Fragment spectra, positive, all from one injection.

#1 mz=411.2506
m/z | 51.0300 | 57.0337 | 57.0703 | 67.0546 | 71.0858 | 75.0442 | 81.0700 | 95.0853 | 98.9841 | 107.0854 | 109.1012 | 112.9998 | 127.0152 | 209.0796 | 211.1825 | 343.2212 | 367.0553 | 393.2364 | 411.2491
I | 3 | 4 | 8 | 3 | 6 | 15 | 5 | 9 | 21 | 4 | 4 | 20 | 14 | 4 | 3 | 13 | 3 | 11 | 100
label | - | C3H5O+ | C4H9+ | C5H7+ | C5H11+ | C3H7O2+ | C6H9+ | C7H11+ | H4O4P+ | C8H11+ | C8H13+ | CH6O4P+ | C2H8O4P+ | - | - | - | - | - | C19H40O7P+ (precursor)
Interpretation: Tentative composition C19H40O7P+. Retention time: 7.3 min.

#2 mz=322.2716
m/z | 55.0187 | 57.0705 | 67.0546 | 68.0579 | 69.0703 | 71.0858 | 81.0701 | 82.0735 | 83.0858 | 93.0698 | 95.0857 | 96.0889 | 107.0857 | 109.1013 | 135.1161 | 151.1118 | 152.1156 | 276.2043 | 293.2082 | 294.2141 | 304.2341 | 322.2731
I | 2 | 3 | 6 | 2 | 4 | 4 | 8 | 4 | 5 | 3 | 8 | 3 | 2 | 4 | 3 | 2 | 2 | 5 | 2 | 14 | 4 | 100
label | C3H3O+ | C4H9+ | C5H7+ | - | C5H9+ | C5H11+ | C6H9+ | - | C6H11+ | C7H9+ | C7H11+ | - | C8H11+ | C8H13+ | C10H15+ | C10H15O+ | - | - | - | - | - | C18H37NNaO2+ (precursor)
Interpretation: The ion is C18H37NNaO2+. Another ion of the same compound would help confirm this. Retention time: 7.3 min.

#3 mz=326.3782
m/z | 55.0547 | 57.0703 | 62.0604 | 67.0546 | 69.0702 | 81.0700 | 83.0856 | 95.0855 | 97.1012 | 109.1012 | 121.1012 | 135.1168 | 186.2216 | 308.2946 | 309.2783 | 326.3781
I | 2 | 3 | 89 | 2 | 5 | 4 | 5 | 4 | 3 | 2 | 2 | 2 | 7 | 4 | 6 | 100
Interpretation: The ion is C22H48N+. This scan alone may not settle the call. Retention time: 7.5 min.

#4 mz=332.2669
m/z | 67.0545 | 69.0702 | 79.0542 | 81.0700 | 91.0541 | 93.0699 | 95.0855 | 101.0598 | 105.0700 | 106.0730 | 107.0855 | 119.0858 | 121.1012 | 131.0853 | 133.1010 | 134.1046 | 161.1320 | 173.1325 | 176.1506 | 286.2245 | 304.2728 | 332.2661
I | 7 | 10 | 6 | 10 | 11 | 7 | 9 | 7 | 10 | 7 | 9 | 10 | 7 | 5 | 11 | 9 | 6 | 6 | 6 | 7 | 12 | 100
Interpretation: Tentative composition C22H35O2+. What was isolated is the M+1 isotope of that ion. Retention time: 7.4 min.

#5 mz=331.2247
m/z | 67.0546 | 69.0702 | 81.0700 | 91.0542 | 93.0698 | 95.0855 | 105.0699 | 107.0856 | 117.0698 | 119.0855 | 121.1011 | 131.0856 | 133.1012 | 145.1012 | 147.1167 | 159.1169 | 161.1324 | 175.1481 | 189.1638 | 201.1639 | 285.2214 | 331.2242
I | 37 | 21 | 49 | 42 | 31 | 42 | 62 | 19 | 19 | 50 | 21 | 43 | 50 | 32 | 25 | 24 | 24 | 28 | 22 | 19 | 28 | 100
label | C5H7+ | C5H9+ | C6H9+ | C7H7+ | C7H9+ | C7H11+ | C8H9+ | C8H11+ | C9H9+ | C9H11+ | - | C10H11+ | - | C11H13+ | C11H15+ | C12H15+ | C12H17+ | C13H19+ | C14H21+ | C15H21+ | - | C19H32NaO3+ (precursor)
Interpretation: Tentative composition C19H32NaO3+. Another ion of the same compound would help confirm this. Retention time: 7.5 min.

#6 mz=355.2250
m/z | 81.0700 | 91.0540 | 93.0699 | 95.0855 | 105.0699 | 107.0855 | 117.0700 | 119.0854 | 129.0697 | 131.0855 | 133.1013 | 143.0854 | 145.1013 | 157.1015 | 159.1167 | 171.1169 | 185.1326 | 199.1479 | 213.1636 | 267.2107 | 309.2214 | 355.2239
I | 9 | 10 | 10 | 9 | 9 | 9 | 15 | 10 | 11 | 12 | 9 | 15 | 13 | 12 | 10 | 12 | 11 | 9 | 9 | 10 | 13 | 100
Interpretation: Small ions: 171.1169 C13H15+, 159.1167 C12H15+, 157.1015 C12H13+, 145.1013 C11H13+, 143.0854 C11H11+, 131.0855 C10H11+, 129.0697 C10H9+, 119.0854 C9H11+, 117.0700 C9H9+, 107.0855 C8H11+, 105.0699 C8H9+, 95.0855 C7H11+, 93.0699 C7H9+, 91.0540 C7H7+, 81.0700 C6H9+. Often a marker: 91.0540 (benzyl or tropylium); isomers are possible. Formula: undetermined. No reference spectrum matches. Retention time: 7.5 min.

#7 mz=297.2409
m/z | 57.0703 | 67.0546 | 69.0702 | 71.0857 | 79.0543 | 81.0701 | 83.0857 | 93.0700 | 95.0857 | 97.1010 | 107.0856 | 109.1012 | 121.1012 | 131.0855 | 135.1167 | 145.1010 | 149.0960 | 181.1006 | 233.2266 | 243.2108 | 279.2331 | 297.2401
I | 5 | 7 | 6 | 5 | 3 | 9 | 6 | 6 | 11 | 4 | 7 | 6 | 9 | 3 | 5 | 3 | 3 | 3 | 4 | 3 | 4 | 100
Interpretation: Small ions: 135.1167 C10H15+, 109.1012 C8H13+, 107.0856 C8H11+, 97.1010 C7H13+, 95.0857 C7H11+, 93.0700 C7H9+, 83.0857 C6H11+, 81.0701 C6H9+, 79.0543 C6H7+, 71.0857 C5H11+, 69.0702 C5H9+, 67.0546 C5H7+, 57.0703 C4H9+. Formula: undetermined. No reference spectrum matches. Retention time: 7.2 min.

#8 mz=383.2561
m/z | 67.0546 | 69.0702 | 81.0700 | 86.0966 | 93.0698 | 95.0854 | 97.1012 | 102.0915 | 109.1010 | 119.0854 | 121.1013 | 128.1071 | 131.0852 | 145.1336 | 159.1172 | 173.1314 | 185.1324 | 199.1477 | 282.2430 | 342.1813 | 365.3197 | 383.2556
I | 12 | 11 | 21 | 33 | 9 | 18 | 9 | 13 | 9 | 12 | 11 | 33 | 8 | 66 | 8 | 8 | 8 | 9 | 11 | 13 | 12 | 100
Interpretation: Small ions: 159.1172 C12H15+, 145.1336 C7H17N2O+, 131.0852 C10H11+, 128.1071 C7H14NO+, 119.0854 C9H11+, 109.1010 C8H13+, 102.0915 C5H12NO+, 97.1012 C7H13+, 95.0854 C7H11+, 93.0698 C7H9+, 86.0966 C5H12N+, 81.0700 C6H9+, 69.0702 C5H9+, 67.0546 C5H7+. Often a marker: 86.0966 (leucine or isoleucine immonium); isomers are possible. Formula: undetermined. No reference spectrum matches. Retention time: 7.5 min.

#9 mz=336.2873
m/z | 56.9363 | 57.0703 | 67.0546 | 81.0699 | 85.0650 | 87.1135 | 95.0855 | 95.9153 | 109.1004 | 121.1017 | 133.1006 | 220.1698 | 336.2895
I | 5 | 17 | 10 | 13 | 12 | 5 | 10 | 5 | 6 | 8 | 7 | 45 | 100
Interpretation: Small ions: 95.0855 C7H11+, 85.0650 C5H9O+, 81.0699 C6H9+, 67.0546 C5H7+, 57.0703 C4H9+. Formula: undetermined. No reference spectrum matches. Retention time: 7.3 min.

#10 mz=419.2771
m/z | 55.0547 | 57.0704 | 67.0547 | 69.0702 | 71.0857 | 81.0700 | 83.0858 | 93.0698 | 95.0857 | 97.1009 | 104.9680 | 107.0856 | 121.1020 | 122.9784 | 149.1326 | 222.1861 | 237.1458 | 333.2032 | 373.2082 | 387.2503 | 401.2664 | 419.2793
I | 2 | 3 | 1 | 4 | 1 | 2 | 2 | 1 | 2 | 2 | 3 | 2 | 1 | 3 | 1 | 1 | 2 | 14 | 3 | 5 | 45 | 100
label | C4H7+ | C4H9+ | - | C5H9+ | - | - | - | - | C7H11+ | C7H13+ | - | - | - | - | - | - | C12H22NaO3+ | C18H30NaO4+ (loss of C5H10O) | - | C22H36NaO4+ (loss of CH4O) | C23H38NaO4+ (loss of H2O) | C23H40NaO5+ (precursor)
Interpretation: Tentative composition C23H40NaO5+. Retention time: 7.5 min.
Ranked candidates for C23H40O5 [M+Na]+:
- CCCCCCCCC(C)C(O)=CC(C)CCC=C(C(=O)OC)C(O)C(C)=O, p=0.09
- Radiclonic acid, CCC(C)CC(C)CC(CO)CC(C)C=C(C)C=C(CC(C)C(=O)O)C(=O)O, p=0.07
- other, p=0.84

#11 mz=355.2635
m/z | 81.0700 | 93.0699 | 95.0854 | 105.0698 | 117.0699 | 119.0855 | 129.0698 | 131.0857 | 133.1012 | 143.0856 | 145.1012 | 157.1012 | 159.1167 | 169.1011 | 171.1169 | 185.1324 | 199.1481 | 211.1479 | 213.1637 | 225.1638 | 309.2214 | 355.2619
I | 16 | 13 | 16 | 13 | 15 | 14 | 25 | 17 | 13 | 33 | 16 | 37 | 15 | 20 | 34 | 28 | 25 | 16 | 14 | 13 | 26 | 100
label | C6H9+ | C7H9+ | C7H11+ | C8H9+ | C9H9+ | C9H11+ | C10H9+ | C10H11+ | - | C11H11+ | C11H13+ | C12H13+ | C12H15+ | C13H13+ | C13H15+ | C14H17+ | C15H19+ | C16H19+ | C16H21+ | C17H21+ | C22H29O+ (loss of C2H6O) | C24H35O2+ (precursor)
Interpretation: Likely formula C24H36O3 ([M+H-H2O]+, ion C24H35O2+). Likely class: Fatty Acyls. Retention time: 7.3 min.

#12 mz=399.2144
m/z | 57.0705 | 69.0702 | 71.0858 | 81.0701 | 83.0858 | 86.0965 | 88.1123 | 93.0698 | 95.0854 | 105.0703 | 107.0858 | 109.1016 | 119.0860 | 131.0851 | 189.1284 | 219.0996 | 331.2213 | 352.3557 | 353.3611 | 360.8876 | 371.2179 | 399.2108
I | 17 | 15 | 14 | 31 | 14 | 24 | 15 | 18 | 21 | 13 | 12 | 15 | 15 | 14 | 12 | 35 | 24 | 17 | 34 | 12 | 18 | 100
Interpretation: Small ions: 131.0851 C10H11+, 119.0860 C9H11+, 109.1016 C8H13+, 107.0858 C8H11+, 105.0703 C8H9+, 95.0854 C7H11+, 93.0698 C7H9+, 88.1123 C5H14N+, 86.0965 C5H12N+, 83.0858 C6H11+, 81.0701 C6H9+, 71.0858 C5H11+, 69.0702 C5H9+, 57.0705 C4H9+. Often a marker: 86.0965 (leucine or isoleucine immonium); isomers are possible. Formula: undetermined. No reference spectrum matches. Retention time: 7.4 min.

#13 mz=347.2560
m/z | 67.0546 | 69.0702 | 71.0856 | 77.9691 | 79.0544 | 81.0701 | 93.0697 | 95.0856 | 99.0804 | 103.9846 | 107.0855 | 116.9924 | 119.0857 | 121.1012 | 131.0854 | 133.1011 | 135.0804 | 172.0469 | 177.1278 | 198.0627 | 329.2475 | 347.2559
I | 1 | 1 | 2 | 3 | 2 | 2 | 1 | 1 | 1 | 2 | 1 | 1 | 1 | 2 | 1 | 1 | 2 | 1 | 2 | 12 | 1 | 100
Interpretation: The ion is C20H36NaO3+. Another ion of the same compound would help confirm this. Retention time: 7.5 min.

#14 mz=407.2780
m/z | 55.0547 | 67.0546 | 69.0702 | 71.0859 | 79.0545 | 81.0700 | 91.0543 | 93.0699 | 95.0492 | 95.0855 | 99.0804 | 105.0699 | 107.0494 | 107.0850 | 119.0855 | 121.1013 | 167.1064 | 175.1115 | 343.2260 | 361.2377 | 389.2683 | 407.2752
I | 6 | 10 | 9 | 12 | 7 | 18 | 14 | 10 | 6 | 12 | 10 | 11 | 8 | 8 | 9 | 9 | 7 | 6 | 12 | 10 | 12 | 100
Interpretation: Neutral losses: H2O to 389.2683. Small ions: 119.0855 C9H11+, 107.0850 C8H11+, 107.0494 C7H7O+, 105.0699 C8H9+, 99.0804 C6H11O+, 95.0855 C7H11+, 95.0492 C6H7O+, 93.0699 C7H9+, 91.0543 C7H7+, 81.0700 C6H9+, 79.0545 C6H7+, 71.0859 C5H11+, 69.0702 C5H9+, 67.0546 C5H7+, 55.0547 C4H7+. Often a marker: 91.0543 (benzyl or tropylium); isomers are possible. Formula: undetermined. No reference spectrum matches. Retention time: 7.2 min.

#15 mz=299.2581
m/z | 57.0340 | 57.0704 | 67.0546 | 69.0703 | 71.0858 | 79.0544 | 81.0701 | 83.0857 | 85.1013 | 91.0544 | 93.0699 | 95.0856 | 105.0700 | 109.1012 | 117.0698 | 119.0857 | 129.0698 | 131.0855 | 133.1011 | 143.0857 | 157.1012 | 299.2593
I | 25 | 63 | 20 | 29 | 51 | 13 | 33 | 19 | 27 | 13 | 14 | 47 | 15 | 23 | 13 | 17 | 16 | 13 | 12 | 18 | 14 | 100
label | C3H5O+ | C4H9+ | C5H7+ | C5H9+ | C5H11+ | C6H7+ | C6H9+ | C6H11+ | C6H13+ | C7H7+ | C7H9+ | C7H11+ | C8H9+ | C8H13+ | C9H9+ | C9H11+ | - | C10H11+ | - | - | - | C18H35O3+ (precursor)
Interpretation: Probably MG 15:0, C18H36O4, as [M+H-H2O]+. Retention time: 7.3 min.

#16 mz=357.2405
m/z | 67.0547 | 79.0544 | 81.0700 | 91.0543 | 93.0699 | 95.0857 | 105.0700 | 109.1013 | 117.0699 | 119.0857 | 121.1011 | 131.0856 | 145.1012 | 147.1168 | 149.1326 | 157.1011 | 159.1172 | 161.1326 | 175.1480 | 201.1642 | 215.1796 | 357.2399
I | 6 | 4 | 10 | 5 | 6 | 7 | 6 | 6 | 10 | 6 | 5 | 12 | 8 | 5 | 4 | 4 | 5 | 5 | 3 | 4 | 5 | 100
label | C5H7+ | C6H7+ | C6H9+ | C7H7+ | C7H9+ | C7H11+ | C8H9+ | C8H13+ | C9H9+ | C9H11+ | - | C10H11+ | C11H13+ | C11H15+ | C11H17+ | C12H13+ | C12H15+ | C12H17+ | C13H19+ | C15H21+ | C16H23+ | C21H34NaO3+ (precursor)
Interpretation: Tentative composition C21H34NaO3+. This scan alone may not settle the call. Retention time: 7.4 min.

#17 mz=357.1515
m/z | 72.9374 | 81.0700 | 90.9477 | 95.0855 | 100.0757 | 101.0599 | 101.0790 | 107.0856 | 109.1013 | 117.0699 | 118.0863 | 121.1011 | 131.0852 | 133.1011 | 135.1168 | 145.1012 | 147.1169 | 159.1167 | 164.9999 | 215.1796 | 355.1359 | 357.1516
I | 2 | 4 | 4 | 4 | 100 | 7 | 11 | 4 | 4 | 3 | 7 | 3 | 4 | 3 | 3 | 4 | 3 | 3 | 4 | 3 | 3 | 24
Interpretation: Small ions: 118.0863 C5H12NO2+, 101.0599 C5H9O2+, 100.0757 C5H10NO+. Tentative formulas, best first: C12H25N2O10+ 0.09. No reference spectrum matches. Retention time: 7.5 min.

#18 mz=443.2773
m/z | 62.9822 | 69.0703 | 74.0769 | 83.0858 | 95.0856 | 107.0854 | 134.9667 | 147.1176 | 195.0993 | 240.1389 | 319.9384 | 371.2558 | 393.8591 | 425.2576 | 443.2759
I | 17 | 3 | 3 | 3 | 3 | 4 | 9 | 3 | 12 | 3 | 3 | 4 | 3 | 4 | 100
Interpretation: Tentative composition C25H40NaO5+. This scan alone may not settle the call. Retention time: 7.5 min.

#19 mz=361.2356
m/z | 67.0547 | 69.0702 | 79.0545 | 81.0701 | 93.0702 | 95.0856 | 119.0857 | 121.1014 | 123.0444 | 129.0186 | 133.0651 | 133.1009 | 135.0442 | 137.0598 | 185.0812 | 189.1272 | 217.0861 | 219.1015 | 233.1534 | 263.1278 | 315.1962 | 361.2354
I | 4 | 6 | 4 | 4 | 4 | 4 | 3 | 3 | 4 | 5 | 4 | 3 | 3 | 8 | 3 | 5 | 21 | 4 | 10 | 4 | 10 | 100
label | C5H7+ | C5H9+ | C6H7+ | C6H9+ | C7H9+ | C7H11+ | C9H11+ | - | C7H7O2+ | C5H5O4+ | C9H9O+ | - | C8H7O2+ | C8H9O2+ | C9H13O4+ | C13H17O+ | - | - | C15H21O2+ | - | - | C20H34NaO4+ (precursor)
Interpretation: Tentative composition C20H34NaO4+. This scan alone may not settle the call. Retention time: 7.4 min.

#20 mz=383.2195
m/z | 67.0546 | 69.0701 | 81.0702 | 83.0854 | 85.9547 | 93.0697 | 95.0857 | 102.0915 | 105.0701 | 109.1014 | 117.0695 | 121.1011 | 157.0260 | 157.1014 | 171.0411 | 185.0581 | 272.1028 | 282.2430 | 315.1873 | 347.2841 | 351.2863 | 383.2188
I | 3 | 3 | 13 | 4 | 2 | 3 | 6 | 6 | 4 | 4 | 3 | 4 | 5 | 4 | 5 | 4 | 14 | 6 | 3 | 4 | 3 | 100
label | C5H7+ | C5H9+ | C6H9+ | C6H11+ | - | C7H9+ | C7H11+ | - | C8H9+ | C8H13+ | C9H9+ | - | C8H6NaO2+ | C12H13+ | C9H8NaO2+ | C10H10NaO2+ | C14H17NaO4+• | - | - | - | - | C22H32NaO4+ (precursor)
Interpretation: Tentative composition C22H32NaO4+. Retention time: 7.4 min.

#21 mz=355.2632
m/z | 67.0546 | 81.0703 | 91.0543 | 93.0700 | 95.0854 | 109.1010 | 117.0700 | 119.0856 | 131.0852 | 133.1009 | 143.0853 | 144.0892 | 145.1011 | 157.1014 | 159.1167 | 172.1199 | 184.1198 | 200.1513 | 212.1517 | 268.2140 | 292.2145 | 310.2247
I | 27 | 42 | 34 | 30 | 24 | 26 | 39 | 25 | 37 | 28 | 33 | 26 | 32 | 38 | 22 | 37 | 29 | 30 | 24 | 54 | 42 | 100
label | C5H7+ | C6H9+ | C7H7+ | C7H9+ | C7H11+ | C8H13+ | C9H9+ | C9H11+ | C10H11+ | - | C11H11+ | - | C11H13+ | C12H13+ | C12H15+ | - | - | - | - | - | - | -
Interpretation: The ion is C24H35O2+. This scan alone may not settle the call. Retention time: 7.6 min.

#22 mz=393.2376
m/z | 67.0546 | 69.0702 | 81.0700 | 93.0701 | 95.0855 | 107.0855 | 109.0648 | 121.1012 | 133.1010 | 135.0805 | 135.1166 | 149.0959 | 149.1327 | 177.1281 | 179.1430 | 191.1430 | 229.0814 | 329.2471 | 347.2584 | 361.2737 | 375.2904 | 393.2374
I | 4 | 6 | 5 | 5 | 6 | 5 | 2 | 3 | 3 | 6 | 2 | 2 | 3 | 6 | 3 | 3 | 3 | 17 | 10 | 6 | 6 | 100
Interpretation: Small ions: 149.1327 C11H17+, 149.0959 C10H13O+, 135.1166 C10H15+, 135.0805 C9H11O+, 109.0648 C7H9O+, 107.0855 C8H11+, 95.0855 C7H11+, 93.0701 C7H9+, 81.0700 C6H9+, 69.0702 C5H9+, 67.0546 C5H7+. Formula: undetermined. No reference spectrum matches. Retention time: 7.6 min.

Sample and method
Source given for the study: environmental samples
Acquired on: Q Exactive
Preparation in this study: Extraction in 7:3 MeOH:water (bulk) or 9:1 ethanol:water (swabs), Oasis HLB SPE, Vanquish UHPLC Kinetex C18, Q Exactive positive-mode DDA.
Method: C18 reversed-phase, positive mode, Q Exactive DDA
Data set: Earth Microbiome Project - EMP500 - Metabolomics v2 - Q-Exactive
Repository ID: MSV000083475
